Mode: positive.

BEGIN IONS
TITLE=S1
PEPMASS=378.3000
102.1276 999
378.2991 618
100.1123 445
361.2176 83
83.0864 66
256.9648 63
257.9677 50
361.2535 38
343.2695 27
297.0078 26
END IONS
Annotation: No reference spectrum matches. Tentative formulas, best first: C23H40NO3+ (score 0.63, explains 46%). The first would be C23H39NO3 as [M+H]+. Under C23H40NO3+: fragment formulas: 102.1276 C6H16N+, 100.1123 C6H14N+, 83.0864 C6H11+. tR 0.9 min.

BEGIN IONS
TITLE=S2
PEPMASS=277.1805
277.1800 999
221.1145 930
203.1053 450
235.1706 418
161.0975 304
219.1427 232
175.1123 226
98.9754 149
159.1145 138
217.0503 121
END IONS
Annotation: Ion formula probably C17H25O3+. A better scan would help confirm this. tR 1.0 min.

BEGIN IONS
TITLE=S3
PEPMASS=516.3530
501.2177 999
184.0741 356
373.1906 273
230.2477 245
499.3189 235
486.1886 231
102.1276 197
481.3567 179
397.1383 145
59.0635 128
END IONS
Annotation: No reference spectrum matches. No confident formula. Small ions: 102.1276 C6H16N+. tR 0.9 min.

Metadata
Organism: Aedes albopictus
Sample: method: QTOF positive mode; material: eggs; treatment: long day photoperiod (16h light:8h dark), non-diapause; time: 11 days post-oviposition
Study: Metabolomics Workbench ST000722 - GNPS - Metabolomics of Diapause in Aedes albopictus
Tags: Metabolomics Workbench, ST000722, MS analysis
